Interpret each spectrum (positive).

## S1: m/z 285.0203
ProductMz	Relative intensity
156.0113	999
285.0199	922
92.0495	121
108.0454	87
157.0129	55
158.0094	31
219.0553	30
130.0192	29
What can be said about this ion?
[M+H]+ of C10H9ClN4O2S, probably Sulfachloropyridazine, Nc1ccc(S(=O)(=O)Nc2ccc(Cl)nn2)cc1. Class: Benzene and substituted derivatives. Elutes at 2.6 min.
Annotated peaks: m/z 92.0495 C6H6N+ (piece *c1ccc(N)cc1); m/z 108.0454 C6H6NO+ (loss of C4H4ClN3OS); m/z 156.0113 C6H6NO2S+ (piece *S(=O)(=O)c1ccc(N)cc1); m/z 285.0199 precursor
Structure candidates for C10H9ClN4O2S [M+H]+, most likely first: Sulfachloropyridazine, Nc1ccc(S(=O)(=O)Nc2ccc(Cl)nn2)cc1 90%; Sulfaclozine, Nc1ccc(S(=O)(=O)Nc2cncc(Cl)n2)cc1 4%; other 6%

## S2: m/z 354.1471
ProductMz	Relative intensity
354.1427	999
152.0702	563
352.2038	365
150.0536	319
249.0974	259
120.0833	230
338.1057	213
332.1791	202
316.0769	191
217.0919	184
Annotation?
Not annotated. Elutes at 2.3 min.

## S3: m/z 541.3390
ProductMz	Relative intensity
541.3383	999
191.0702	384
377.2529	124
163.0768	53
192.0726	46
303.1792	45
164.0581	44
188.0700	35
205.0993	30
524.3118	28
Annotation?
Ion C30H45N4O5+, likely [M+H]+ of C30H44N4O5; structure open. This scan alone may not settle the call. Elutes at 2.1 min.
Annotated peaks: m/z 188.0700 C11H10NO2+; m/z 191.0702 C11H11O3+; m/z 205.0993 C16H13+; m/z 303.1792 C16H23N4O2+; m/z 377.2529 C20H33N4O3+ (loss of C10H12O2); m/z 524.3118 C30H42N3O5+ (loss of NH3); m/z 541.3383 precursor

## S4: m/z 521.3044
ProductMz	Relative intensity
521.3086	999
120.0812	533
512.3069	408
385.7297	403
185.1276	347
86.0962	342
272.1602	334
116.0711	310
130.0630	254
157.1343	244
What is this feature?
By mass alone: 157.1343 C8H17N2O+, 120.0812 C8H10N+, 116.0711 C5H10NO2+, 86.0962 C5H12N+. Often a marker: 120.0812 (phenylalanine immonium), 86.0962 (leucine or isoleucine immonium); isomers are possible. Elutes at 2.5 min.

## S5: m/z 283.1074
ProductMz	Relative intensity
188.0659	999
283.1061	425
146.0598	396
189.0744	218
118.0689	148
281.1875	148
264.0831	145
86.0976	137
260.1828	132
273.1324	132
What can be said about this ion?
Ion C16H15N2O3+, likely [M+H]+ of C16H14N2O3; structure open. Much of the strong signal is not assigned to this ion. Elutes at 2.1 min.

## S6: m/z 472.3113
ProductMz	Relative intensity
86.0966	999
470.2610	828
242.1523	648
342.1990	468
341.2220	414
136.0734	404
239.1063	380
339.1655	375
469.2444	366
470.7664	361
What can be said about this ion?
By mass alone: 86.0966 C5H12N+. Often a marker: 86.0966 (leucine or isoleucine immonium); isomers are possible. Elutes at 2.7 min.

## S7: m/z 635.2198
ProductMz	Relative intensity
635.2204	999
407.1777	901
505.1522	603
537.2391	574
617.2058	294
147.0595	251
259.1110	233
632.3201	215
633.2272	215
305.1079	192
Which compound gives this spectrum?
Losses from the precursor: H2O to 617.2058, H3PO4 to 537.2391. Elutes at 2.1 min.

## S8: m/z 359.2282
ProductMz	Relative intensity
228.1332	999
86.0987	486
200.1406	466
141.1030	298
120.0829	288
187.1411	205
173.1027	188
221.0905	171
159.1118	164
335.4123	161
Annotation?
Ion C16H31N4O5+, likely [M+H]+ of C16H30N4O5; structure open. This scan alone may not settle the call. Elutes at 2.4 min.
Annotated peaks: m/z 141.1030 C7H13N2O+; m/z 159.1118 C7H15N2O2+; m/z 173.1027 C6H13N4O2+ (loss of C10H18O3); m/z 228.1332 C10H18N3O3+ (loss of C6H13NO2)

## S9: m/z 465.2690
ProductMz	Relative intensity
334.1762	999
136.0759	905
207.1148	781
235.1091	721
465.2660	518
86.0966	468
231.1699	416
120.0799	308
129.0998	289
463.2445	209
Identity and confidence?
By mass alone: 86.0966 C5H12N+. Often a marker: 86.0966 (leucine or isoleucine immonium); isomers are possible. Elutes at 2.6 min.

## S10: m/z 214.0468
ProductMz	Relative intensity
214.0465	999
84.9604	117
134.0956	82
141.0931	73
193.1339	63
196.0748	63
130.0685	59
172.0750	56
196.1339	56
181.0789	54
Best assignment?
Tentative composition C10H9NNaO3+. This ion alone may not settle the call. Elutes at 2.2 min.

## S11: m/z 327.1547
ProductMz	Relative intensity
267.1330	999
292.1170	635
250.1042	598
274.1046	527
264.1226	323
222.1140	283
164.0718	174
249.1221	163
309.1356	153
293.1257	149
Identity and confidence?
Tentative composition C15H23N2O6+. Elutes at 2.6 min.
Annotated peaks: m/z 249.1221 C13H17N2O3+ (loss of C2H6O3); m/z 264.1226 C14H18NO4+ (loss of CH5NO2); m/z 267.1330 C13H19N2O4+ (loss of C2H4O2); m/z 274.1046 C15H16NO4+ (loss of 2 H2O + NH3); m/z 292.1170 C15H18NO5+ (loss of H2O + NH3)

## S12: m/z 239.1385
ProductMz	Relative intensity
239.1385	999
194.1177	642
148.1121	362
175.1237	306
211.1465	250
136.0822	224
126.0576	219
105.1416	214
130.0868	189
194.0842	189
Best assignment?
Tentative composition C12H19N2O3+. Elutes at 2.1 min.

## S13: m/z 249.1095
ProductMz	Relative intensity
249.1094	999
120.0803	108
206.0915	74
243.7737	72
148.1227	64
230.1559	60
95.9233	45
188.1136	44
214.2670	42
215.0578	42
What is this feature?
By mass alone: 120.0803 C8H10N+. Often a marker: 120.0803 (phenylalanine immonium); isomers are possible. Elutes at 2.4 min.

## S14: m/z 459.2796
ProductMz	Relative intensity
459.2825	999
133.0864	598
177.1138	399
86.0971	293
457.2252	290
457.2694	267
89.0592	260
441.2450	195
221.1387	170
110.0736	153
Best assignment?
By mass alone: 89.0592 C4H9O2+, 86.0971 C5H12N+. Often a marker: 89.0592 (polyethylene glycol unit), 86.0971 (leucine or isoleucine immonium); isomers are possible. Elutes at 2.5 min.

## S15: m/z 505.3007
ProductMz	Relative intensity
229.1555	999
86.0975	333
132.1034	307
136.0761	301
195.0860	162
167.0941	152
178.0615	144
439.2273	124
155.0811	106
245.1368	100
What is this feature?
Ion C26H41N4O6+, likely [M+H]+ of C26H40N4O6; structure open. This scan alone may not settle the call. Elutes at 2.8 min.
Annotated peaks: m/z 86.0975 C5H12N+; m/z 136.0761 C8H10NO+; m/z 155.0811 C7H11N2O2+; m/z 178.0615 C8H8N3O2+; m/z 229.1555 C11H21N2O3+; m/z 245.1368 C12H21O5+
Structure candidates for C26H40N4O6 [M+H]+, most likely first: CCC(C)C(NC(=O)C1CCCN1C(=O)C(NC(=O)C(N)Cc1ccc(O)cc1)C(C)CC)C(=O)O 27%; other 73%

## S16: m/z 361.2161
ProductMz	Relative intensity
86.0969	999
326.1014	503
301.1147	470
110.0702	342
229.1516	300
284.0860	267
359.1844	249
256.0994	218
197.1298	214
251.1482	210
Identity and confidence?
By mass alone: 86.0969 C5H12N+. Often a marker: 86.0969 (leucine or isoleucine immonium); isomers are possible. Elutes at 2.6 min.

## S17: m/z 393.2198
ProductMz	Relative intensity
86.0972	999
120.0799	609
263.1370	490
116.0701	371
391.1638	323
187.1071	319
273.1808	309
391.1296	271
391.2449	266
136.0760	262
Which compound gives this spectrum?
By mass alone: 116.0701 C5H10NO2+, 86.0972 C5H12N+. Often a marker: 86.0972 (leucine or isoleucine immonium); isomers are possible. Elutes at 2.5 min.

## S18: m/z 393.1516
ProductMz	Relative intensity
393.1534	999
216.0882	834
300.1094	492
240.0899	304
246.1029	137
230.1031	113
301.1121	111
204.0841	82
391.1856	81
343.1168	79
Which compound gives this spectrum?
Tentatively COC(=O)NC(C(=O)OC)C(O)Cc1c(C)nc2n(C)c3nc[nH]c3c(=O)n12 (C16H20N6O6, [M+H]+). Elutes at 2.1 min.
Annotated peaks: m/z 216.0882 C10H10N5O+ (loss of C6H11NO5); m/z 300.1094 C14H14N5O3+ (loss of C2H7NO3); m/z 343.1168 C15H15N6O4+ (loss of CH6O2); m/z 393.1534 precursor
Structure candidates for C16H20N6O6 [M+H]+, most likely first: COC(=O)NC(C(=O)OC)C(O)Cc1c(C)nc2n(C)c3nc[nH]c3c(=O)n12 62%; COC(=O)NC(CC(O)c1c(C)nc2n(C)c3nc[nH]c3c(=O)n12)C(=O)OC (in silico) 3%; other 35%

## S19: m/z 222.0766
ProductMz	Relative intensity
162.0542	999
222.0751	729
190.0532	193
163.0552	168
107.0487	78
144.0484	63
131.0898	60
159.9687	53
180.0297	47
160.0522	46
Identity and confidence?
Ion C11H12NO4+, likely [M+H]+ of C11H11NO4; structure open. This scan alone may not settle the call. Elutes at 2.5 min.
Annotated peaks: m/z 107.0487 C7H7O+ (loss of C4H5NO3); m/z 162.0542 C9H8NO2+ (loss of C2H4O2); m/z 180.0297 C8H6NO4+ (loss of C3H6); m/z 222.0751 precursor

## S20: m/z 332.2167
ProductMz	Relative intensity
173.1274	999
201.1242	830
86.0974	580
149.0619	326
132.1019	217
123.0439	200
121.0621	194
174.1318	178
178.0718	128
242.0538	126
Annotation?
Ion C15H30N3O5+, likely [M+H]+ of C15H29N3O5; structure open. Class: Carboxylic acids and derivatives. This scan alone may not settle the call. Elutes at 2.4 min.
Annotated peaks: m/z 86.0974 C5H12N+; m/z 123.0439 C7H7O2+; m/z 132.1019 C6H14NO2+; m/z 173.1274 C8H17N2O2+ (loss of C7H13NO3); m/z 178.0718 C6H12NO5+ (loss of C9H18N2); m/z 201.1242 C9H17N2O3+ (loss of C6H13NO2)
Structure candidates for C15H29N3O5 [M+H]+, most likely first: Ser-Leu-Leu, CC(C)CC(NC(=O)C(CC(C)C)NC(=O)C(N)CO)C(=O)O 19%; Ser-Leu-Ile, CCC(C)C(NC(=O)C(CC(C)C)NC(=O)C(N)CO)C(=O)O 8%; Ser-Ile-Leu, CCC(C)C(NC(=O)C(N)CO)C(=O)NC(CC(C)C)C(=O)O 6%; Ser-Ile-Ile, CCC(C)C(NC(=O)C(NC(=O)C(N)CO)C(C)CC)C(=O)O 4%; other 63%

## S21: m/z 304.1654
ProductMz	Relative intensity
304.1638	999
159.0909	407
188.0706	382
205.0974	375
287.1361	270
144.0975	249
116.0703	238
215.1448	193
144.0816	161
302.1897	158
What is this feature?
Ion C16H22N3O3+, likely [M+H]+ of C16H21N3O3; structure open. Elutes at 2.1 min.

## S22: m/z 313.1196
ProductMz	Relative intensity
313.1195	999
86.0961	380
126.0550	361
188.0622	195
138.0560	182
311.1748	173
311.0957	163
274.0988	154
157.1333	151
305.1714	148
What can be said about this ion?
By mass alone: 138.0560 C7H8NO2+, 86.0961 C5H12N+. Often a marker: 86.0961 (leucine or isoleucine immonium); isomers are possible. Elutes at 2.5 min.

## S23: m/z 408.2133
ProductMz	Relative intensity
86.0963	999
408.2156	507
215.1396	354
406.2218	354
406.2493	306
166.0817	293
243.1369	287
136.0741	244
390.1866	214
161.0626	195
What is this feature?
Tentative composition C20H30N3O6+. This scan alone may not settle the call. Elutes at 2.7 min.

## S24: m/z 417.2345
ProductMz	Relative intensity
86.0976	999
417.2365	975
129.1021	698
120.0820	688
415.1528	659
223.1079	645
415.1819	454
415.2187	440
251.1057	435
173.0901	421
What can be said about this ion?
Unassigned. Elutes at 2.4 min.

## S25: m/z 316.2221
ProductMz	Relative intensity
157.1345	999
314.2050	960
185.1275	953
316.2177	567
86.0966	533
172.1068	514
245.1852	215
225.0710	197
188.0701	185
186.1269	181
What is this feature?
Tentative formulas, best first: C15H30N3O4+ 0.25. By mass alone: 157.1345 C8H17N2O+, 86.0966 C5H12N+. Often a marker: 86.0966 (leucine or isoleucine immonium); isomers are possible. Elutes at 2.5 min.

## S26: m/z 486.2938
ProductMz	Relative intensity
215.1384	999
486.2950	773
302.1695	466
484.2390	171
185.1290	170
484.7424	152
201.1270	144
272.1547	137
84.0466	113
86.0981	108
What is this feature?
Ion C22H40N5O7+, likely [M+H]+ of C22H39N5O7; structure open. This scan alone may not settle the call. Elutes at 2.1 min.
Annotated peaks: m/z 185.1290 C9H17N2O2+; m/z 201.1270 C14H17O+; m/z 215.1384 C10H19N2O3+; m/z 272.1547 C7H22N5O6+; m/z 302.1695 C13H24N3O5+ (loss of C9H16N2O2); m/z 486.2950 precursor

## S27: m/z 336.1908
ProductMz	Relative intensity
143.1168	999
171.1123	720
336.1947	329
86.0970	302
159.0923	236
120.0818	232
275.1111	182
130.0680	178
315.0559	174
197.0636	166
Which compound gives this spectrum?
Tentative composition C17H26N3O4+. Elutes at 2.3 min.
Annotated peaks: m/z 86.0970 C5H12N+; m/z 120.0818 C8H10N+; m/z 143.1168 C7H15N2O+ (loss of C10H11NO3); m/z 159.0923 C10H11N2+ (loss of C7H15NO4); m/z 171.1123 C8H15N2O2+ (loss of C9H11NO2); m/z 336.1947 precursor
Structure candidates for C17H25N3O4 [M+H]+, most likely first: Gly-Leu-Phe, CC(C)CC(NC(=O)CN)C(=O)NC(Cc1ccccc1)C(=O)O 29%; Gly-Ile-Phe, CCC(C)C(NC(=O)CN)C(=O)NC(Cc1ccccc1)C(=O)O 5%; Leu-Gly-Phe, CC(C)CC(N)C(=O)NCC(=O)NC(Cc1ccccc1)C(=O)O 3%; other 63%

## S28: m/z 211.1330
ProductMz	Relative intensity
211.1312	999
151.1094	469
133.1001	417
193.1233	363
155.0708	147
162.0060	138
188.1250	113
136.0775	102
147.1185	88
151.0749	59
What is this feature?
Ion C12H19O3+, likely [M+H]+ of C12H18O3; structure open. Elutes at 2.2 min.

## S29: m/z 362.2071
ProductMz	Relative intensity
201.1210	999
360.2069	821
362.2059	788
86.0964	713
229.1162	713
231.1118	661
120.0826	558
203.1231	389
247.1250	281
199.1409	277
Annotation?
Tentative composition C19H28N3O4+. Elutes at 2.5 min.

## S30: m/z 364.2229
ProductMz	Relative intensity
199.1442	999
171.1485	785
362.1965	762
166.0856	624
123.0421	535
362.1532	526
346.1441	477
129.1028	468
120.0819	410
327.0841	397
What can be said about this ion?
Tentative composition C19H30N3O4+. Elutes at 2.6 min.

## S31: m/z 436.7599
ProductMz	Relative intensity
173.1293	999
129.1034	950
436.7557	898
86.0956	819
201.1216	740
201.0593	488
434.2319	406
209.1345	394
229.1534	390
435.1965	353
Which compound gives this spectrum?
By mass alone: 86.0956 C5H12N+. Often a marker: 86.0956 (leucine or isoleucine immonium); isomers are possible. Elutes at 2.7 min.

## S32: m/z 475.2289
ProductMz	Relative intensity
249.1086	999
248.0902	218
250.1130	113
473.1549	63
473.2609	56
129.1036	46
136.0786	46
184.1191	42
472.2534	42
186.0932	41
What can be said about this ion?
Tentative composition C24H36NaO8+. Elutes at 2.4 min.
Annotated peaks: m/z 249.1086 C12H18NaO4+

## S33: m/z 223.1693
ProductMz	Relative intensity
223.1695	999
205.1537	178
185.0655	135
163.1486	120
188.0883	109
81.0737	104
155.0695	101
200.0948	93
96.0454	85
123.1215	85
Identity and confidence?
Losses from the precursor: C2H4O2 to 163.1486. By mass alone: 163.1486 C12H19+. Elutes at 2.4 min.

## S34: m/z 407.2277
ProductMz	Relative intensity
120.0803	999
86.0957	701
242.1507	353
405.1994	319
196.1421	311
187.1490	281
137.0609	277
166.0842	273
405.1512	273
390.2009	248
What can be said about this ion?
Tentative composition C20H31N4O5+. Elutes at 2.7 min.
Annotated peaks: m/z 86.0957 C5H12N+; m/z 120.0803 C8H10N+; m/z 187.1490 C14H19+; m/z 390.2009 C20H28N3O5+ (loss of NH3)

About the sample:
Species: Mus musculus
Mass spectrometer: maXis
Study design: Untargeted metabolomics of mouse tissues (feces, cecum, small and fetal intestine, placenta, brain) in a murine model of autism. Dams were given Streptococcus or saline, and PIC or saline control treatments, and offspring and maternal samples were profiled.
Material: cecum
Dataset: CalTech murine model autism study
Tags: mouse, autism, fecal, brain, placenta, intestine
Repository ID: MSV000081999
